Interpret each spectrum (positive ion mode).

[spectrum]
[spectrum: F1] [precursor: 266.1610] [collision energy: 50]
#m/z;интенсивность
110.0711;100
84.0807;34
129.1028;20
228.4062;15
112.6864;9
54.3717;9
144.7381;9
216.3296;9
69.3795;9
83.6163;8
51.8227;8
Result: Main product ions: 129.1028 C6H13N2O+, 110.0711 C5H8N3+, 84.0807 C5H10N+. Composition C12H20N5O2+; not identified further. Likely class: Carboxylic acids and derivatives. Confidence 0.95. RT 974 s.

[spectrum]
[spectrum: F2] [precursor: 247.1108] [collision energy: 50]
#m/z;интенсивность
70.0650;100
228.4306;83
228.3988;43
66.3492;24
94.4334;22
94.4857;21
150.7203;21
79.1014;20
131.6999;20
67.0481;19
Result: Best ion formula, uncertain: C10H19N2O3S+. Much of the strong signal is not assigned to this ion. RT 1080 s.

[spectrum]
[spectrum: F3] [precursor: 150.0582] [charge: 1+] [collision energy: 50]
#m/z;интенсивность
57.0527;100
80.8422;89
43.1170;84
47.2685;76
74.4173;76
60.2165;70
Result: Composition C5H12NO2S+; not identified further. A better scan would help confirm this. Much of the strong signal is not assigned to this ion. RT 981 s.

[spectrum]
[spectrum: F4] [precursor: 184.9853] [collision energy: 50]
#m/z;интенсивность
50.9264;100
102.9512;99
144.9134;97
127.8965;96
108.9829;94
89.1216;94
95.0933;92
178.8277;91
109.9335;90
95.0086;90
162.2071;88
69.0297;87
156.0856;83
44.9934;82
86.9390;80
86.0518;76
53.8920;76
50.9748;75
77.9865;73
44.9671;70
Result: Reads as inorganic or metal-containing ion. Confidence 0.65. The spectrum may be mixed. RT 1112 s.

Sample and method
Source: Escherichia coli
Mass spectrometer: Thermo Orbitrap Exploris 240
Treatment: untreated growth control
Material: culture supernatant
Time: 2 h
Strain: clinical isolate
Run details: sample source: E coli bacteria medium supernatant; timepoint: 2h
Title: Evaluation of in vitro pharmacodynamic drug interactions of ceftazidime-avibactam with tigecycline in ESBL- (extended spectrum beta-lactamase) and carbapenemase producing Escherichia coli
